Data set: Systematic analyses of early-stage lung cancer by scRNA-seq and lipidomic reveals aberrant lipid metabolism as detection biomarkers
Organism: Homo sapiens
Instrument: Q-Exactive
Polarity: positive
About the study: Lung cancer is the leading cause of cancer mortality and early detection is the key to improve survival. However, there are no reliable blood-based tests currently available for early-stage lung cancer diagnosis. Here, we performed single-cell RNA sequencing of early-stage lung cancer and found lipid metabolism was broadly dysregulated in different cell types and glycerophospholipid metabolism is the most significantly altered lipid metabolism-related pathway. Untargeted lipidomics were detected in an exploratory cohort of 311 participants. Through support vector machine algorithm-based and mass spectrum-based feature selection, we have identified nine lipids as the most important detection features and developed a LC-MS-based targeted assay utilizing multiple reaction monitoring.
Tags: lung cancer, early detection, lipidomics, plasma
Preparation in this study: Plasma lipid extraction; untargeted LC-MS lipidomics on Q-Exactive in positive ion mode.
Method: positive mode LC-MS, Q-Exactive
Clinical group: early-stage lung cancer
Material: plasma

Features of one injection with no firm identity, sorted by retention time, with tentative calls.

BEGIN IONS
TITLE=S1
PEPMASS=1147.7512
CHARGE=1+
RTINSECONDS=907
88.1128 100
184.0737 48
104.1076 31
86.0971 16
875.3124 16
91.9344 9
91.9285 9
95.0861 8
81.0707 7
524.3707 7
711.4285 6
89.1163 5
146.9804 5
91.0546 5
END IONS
Fragments with one fitting formula: 104.1076 C5H14NO+, 95.0861 C7H11+, 88.1128 C5H14N+, 86.0971 C5H12N+, 81.0707 C6H9+. Often a marker: 104.1076 (choline); isomers are possible. Formula: undetermined. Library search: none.

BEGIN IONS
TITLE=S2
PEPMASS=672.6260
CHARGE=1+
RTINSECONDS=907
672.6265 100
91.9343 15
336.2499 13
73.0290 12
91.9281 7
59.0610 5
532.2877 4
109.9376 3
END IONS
Composition C42H83NNaO3+; not identified further. This ion alone may not settle the call.

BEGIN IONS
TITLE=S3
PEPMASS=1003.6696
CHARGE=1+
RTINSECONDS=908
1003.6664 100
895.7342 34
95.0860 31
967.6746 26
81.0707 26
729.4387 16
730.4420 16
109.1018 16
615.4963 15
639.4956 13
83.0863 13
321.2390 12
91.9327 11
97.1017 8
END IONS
Fragments with one fitting formula: 109.1018 C8H13+, 97.1017 C7H13+, 95.0860 C7H11+, 83.0863 C6H11+, 81.0707 C6H9+. Formula: undetermined. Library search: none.

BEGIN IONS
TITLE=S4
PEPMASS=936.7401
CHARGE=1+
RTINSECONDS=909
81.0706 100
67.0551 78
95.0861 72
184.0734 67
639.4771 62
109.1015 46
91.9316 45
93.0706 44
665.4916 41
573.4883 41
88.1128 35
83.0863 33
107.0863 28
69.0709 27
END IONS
Fragments with one fitting formula: 109.1015 C8H13+, 107.0863 C8H11+, 95.0861 C7H11+, 93.0706 C7H9+, 88.1128 C5H14N+, 83.0863 C6H11+, 81.0706 C6H9+, 69.0709 C5H9+, 67.0551 C5H7+. Formula: undetermined. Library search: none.

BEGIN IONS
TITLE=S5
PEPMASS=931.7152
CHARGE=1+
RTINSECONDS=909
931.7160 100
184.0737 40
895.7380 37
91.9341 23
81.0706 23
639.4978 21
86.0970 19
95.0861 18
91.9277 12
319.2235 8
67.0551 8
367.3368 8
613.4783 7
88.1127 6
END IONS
Neutral losses: HCl to 895.7380. Fragments with one fitting formula: 95.0861 C7H11+, 88.1127 C5H14N+, 86.0970 C5H12N+, 81.0706 C6H9+, 67.0551 C5H7+. Formula: undetermined. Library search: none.

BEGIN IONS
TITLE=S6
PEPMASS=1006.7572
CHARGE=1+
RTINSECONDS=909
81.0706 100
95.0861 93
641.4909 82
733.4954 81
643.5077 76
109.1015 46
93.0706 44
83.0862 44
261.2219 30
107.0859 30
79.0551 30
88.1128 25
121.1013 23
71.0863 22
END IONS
Fragments with one fitting formula: 121.1013 C9H13+, 109.1015 C8H13+, 107.0859 C8H11+, 95.0861 C7H11+, 93.0706 C7H9+, 88.1128 C5H14N+, 83.0862 C6H11+, 81.0706 C6H9+, 79.0551 C6H7+, 71.0863 C5H11+. Formula: undetermined. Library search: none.

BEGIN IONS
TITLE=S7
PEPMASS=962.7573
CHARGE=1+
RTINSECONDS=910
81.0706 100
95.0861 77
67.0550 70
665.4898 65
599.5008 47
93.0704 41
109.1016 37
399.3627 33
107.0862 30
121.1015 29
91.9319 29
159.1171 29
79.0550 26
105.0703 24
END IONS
Fragments with one fitting formula: 159.1171 C12H15+, 121.1015 C9H13+, 109.1016 C8H13+, 107.0862 C8H11+, 105.0703 C8H9+, 95.0861 C7H11+, 93.0704 C7H9+, 81.0706 C6H9+, 79.0550 C6H7+, 67.0550 C5H7+. Formula: undetermined. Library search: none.

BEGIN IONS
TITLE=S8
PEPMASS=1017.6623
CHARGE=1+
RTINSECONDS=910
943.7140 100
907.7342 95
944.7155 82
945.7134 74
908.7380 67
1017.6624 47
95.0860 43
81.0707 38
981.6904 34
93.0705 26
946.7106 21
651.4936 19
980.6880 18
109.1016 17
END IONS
Neutral losses: HCl to 981.6904. Fragments with one fitting formula: 109.1016 C8H13+, 95.0860 C7H11+, 93.0705 C7H9+, 81.0707 C6H9+. Formula: undetermined. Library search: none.

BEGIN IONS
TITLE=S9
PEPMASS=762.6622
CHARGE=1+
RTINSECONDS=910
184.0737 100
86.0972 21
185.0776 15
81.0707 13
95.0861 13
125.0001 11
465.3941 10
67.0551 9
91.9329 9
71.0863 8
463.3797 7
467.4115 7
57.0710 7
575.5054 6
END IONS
Fragments with one fitting formula: 95.0861 C7H11+, 86.0972 C5H12N+, 81.0707 C6H9+, 71.0863 C5H11+, 67.0551 C5H7+, 57.0710 C4H9+. Formula: undetermined. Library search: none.

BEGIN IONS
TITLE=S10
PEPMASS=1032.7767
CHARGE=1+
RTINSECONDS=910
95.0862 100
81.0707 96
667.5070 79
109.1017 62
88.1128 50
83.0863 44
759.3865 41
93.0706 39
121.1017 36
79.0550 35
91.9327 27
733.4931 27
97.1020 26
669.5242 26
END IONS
Fragments with one fitting formula: 121.1017 C9H13+, 109.1017 C8H13+, 97.1020 C7H13+, 95.0862 C7H11+, 93.0706 C7H9+, 88.1128 C5H14N+, 83.0863 C6H11+, 81.0707 C6H9+, 79.0550 C6H7+. Formula: undetermined. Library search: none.

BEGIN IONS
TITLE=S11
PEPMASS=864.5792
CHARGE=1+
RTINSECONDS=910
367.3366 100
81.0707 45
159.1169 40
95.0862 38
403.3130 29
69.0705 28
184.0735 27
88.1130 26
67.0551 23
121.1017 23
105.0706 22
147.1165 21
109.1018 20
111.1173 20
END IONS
Fragments with one fitting formula: 121.1017 C9H13+, 111.1173 C8H15+, 109.1018 C8H13+, 105.0706 C8H9+, 95.0862 C7H11+, 88.1130 C5H14N+, 81.0707 C6H9+, 69.0705 C5H9+, 67.0551 C5H7+. Formula: undetermined. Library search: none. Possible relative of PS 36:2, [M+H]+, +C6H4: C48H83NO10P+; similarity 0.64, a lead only.

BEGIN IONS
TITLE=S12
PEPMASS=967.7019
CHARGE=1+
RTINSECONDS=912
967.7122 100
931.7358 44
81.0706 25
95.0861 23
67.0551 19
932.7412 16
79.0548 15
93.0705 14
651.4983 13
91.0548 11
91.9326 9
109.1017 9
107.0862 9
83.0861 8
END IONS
Fragments with one fitting formula: 109.1017 C8H13+, 107.0862 C8H11+, 95.0861 C7H11+, 93.0705 C7H9+, 91.0548 C7H7+, 83.0861 C6H11+, 81.0706 C6H9+, 79.0548 C6H7+, 67.0551 C5H7+. Often a marker: 91.0548 (benzyl or tropylium); isomers are possible. Formula: undetermined. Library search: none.

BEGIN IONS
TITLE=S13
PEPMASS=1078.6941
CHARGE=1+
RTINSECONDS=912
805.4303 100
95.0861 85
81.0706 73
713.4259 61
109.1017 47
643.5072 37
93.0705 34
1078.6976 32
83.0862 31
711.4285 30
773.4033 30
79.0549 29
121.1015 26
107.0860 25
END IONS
Fragments with one fitting formula: 121.1015 C9H13+, 109.1017 C8H13+, 107.0860 C8H11+, 95.0861 C7H11+, 93.0705 C7H9+, 83.0862 C6H11+, 81.0706 C6H9+, 79.0549 C6H7+. Formula: undetermined. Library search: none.

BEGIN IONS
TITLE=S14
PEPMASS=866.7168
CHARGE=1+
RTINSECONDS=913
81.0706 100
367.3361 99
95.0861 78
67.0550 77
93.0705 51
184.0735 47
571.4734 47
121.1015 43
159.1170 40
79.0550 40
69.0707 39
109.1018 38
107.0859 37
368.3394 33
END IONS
Fragments with one fitting formula: 121.1015 C9H13+, 109.1018 C8H13+, 107.0859 C8H11+, 95.0861 C7H11+, 93.0705 C7H9+, 81.0706 C6H9+, 79.0550 C6H7+, 69.0707 C5H9+, 67.0550 C5H7+. Formula: undetermined. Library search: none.

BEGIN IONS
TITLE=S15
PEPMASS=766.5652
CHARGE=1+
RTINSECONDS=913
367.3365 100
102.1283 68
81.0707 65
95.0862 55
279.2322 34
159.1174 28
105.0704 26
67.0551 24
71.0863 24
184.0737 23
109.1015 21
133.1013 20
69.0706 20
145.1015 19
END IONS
Fragments with one fitting formula: 159.1174 C12H15+, 145.1015 C11H13+, 109.1015 C8H13+, 105.0704 C8H9+, 102.1283 C6H16N+, 95.0862 C7H11+, 81.0707 C6H9+, 71.0863 C5H11+, 69.0706 C5H9+, 67.0551 C5H7+. Formula: undetermined. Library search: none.

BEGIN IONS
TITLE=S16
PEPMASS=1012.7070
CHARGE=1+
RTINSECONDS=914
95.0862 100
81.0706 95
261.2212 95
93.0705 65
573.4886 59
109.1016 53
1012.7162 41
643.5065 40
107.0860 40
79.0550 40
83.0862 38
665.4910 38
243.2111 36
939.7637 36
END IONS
Fragments with one fitting formula: 109.1016 C8H13+, 107.0860 C8H11+, 95.0862 C7H11+, 93.0705 C7H9+, 83.0862 C6H11+, 81.0706 C6H9+, 79.0550 C6H7+. Formula: undetermined. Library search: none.

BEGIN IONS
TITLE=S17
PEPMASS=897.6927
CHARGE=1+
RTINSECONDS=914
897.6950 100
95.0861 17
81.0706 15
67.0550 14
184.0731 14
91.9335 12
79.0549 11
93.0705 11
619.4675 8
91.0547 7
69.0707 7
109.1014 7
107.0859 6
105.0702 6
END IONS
Fragments with one fitting formula: 109.1014 C8H13+, 107.0859 C8H11+, 105.0702 C8H9+, 95.0861 C7H11+, 93.0705 C7H9+, 91.0547 C7H7+, 81.0706 C6H9+, 79.0549 C6H7+, 69.0707 C5H9+, 67.0550 C5H7+. Often a marker: 91.0547 (benzyl or tropylium); isomers are possible. Formula: undetermined. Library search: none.

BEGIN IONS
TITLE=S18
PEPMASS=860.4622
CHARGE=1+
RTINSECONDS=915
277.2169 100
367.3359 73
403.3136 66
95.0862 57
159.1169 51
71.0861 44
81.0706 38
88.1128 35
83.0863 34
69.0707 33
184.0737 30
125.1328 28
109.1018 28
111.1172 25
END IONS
Fragments with one fitting formula: 125.1328 C9H17+, 111.1172 C8H15+, 109.1018 C8H13+, 95.0862 C7H11+, 88.1128 C5H14N+, 83.0863 C6H11+, 81.0706 C6H9+, 71.0861 C5H11+, 69.0707 C5H9+. Formula: undetermined. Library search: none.

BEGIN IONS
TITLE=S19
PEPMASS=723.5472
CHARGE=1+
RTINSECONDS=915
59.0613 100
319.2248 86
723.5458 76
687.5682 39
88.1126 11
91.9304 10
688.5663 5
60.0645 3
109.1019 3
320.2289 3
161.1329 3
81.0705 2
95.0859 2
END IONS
Fragments with one fitting formula: 88.1126 C5H14N+, 59.0613 C2H7N2+. Formula: undetermined. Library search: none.

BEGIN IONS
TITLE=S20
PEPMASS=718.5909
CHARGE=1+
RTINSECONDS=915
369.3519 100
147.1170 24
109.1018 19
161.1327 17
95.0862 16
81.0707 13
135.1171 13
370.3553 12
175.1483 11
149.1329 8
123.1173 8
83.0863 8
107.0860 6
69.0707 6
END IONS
Fragments with one fitting formula: 149.1329 C11H17+, 135.1171 C10H15+, 123.1173 C9H15+, 109.1018 C8H13+, 107.0860 C8H11+, 95.0862 C7H11+, 83.0863 C6H11+, 81.0707 C6H9+, 69.0707 C5H9+. Formula: undetermined. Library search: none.

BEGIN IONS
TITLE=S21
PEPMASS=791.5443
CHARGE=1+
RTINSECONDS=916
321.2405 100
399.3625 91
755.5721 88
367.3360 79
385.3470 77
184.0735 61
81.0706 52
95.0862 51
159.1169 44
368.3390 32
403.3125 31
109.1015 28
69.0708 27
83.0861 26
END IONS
Neutral losses: HCl to 755.5721. Fragments with one fitting formula: 109.1015 C8H13+, 95.0862 C7H11+, 83.0861 C6H11+, 81.0706 C6H9+, 69.0708 C5H9+. Formula: undetermined. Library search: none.

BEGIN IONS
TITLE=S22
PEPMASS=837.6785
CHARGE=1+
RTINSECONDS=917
59.0613 100 C2H7N2+
837.6813 53 precursor
86.0971 51 C5H12N+
654.6177 46
146.9819 44
184.0735 43
778.6120 19 C44H86NNaO6P+ (loss of C3H9N)
81.0706 19 C6H9+
367.3361 18
95.0860 17 C7H11+
399.3630 14
91.9290 13
331.2237 10
67.0551 9 C5H7+
END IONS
C47H95N2NaO6P+; most likely C47H95N2O6P as [M+Na]+. No structure assigned. Likely class: Sphingolipids. Estimated probability 0.85.

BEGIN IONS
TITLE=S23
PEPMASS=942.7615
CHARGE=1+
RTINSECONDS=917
597.4884 100 C39H65O4+
81.0706 71 C6H9+
95.0862 61 C7H11+
67.0550 56 C5H7+
93.0704 52 C7H9+
79.0549 42 C6H7+
91.0549 41 C7H7+
107.0861 29 C8H11+
109.1018 27 C8H13+
119.0858 25 C9H11+
121.1017 25 C9H13+
105.0704 23 C8H9+
907.7380 20
131.0860 18 C10H11+
END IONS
C61H100NO6+; most likely C61H96O6 as [M+NH4]+. No structure assigned. Likely class: Glycerolipids. Estimated probability 0.88.

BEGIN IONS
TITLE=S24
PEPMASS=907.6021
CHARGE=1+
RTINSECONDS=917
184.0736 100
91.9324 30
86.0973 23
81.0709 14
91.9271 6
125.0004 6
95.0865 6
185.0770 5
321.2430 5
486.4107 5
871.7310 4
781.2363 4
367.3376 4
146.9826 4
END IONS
Fragments with one fitting formula: 95.0865 C7H11+, 86.0973 C5H12N+, 81.0709 C6H9+. Formula: undetermined. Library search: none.

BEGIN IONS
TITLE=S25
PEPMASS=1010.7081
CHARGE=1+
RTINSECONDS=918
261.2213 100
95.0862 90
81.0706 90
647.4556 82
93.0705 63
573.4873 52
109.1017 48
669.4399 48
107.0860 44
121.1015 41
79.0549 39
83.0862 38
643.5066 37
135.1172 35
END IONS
Fragments with one fitting formula: 135.1172 C10H15+, 121.1015 C9H13+, 109.1017 C8H13+, 107.0860 C8H11+, 95.0862 C7H11+, 93.0705 C7H9+, 83.0862 C6H11+, 81.0706 C6H9+, 79.0549 C6H7+. Formula: undetermined. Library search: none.

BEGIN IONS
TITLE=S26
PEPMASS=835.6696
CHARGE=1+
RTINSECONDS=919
59.0612 100 C2H7N2+
184.0737 23
367.3359 12
399.3623 11
88.1128 9 C5H14N+
159.1172 8 C12H15+
86.0972 7 C5H12N+
95.0862 7 C7H11+
81.0704 6 C6H9+
652.5959 5
835.6755 5 precursor
403.3111 4
385.3477 4
400.3660 4
END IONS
Likely the lipid SM 42:2;O2 (C47H93N2O6P, [M+Na]+). This ion alone may not settle the call. Estimated probability 0.82.

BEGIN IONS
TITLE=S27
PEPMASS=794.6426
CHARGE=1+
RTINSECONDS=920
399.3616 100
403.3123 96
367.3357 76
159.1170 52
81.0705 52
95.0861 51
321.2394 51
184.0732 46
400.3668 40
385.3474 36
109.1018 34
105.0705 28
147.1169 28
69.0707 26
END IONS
Fragments with one fitting formula: 109.1018 C8H13+, 105.0705 C8H9+, 95.0861 C7H11+, 81.0705 C6H9+, 69.0707 C5H9+. Formula: undetermined. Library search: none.

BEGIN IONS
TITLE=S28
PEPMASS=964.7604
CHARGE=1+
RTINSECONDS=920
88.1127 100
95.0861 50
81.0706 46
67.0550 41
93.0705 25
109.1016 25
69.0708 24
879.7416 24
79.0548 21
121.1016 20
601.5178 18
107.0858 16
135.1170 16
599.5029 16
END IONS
Fragments with one fitting formula: 135.1170 C10H15+, 121.1016 C9H13+, 109.1016 C8H13+, 107.0858 C8H11+, 95.0861 C7H11+, 93.0705 C7H9+, 88.1127 C5H14N+, 81.0706 C6H9+, 79.0548 C6H7+, 69.0708 C5H9+, 67.0550 C5H7+. Formula: undetermined. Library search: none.

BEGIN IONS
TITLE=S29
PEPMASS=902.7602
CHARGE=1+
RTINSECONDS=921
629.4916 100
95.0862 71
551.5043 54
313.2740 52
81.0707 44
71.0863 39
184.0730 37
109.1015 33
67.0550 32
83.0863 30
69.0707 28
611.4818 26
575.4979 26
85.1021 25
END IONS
Fragments with one fitting formula: 109.1015 C8H13+, 95.0862 C7H11+, 85.1021 C6H13+, 83.0863 C6H11+, 81.0707 C6H9+, 71.0863 C5H11+, 69.0707 C5H9+, 67.0550 C5H7+. Formula: undetermined. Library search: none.
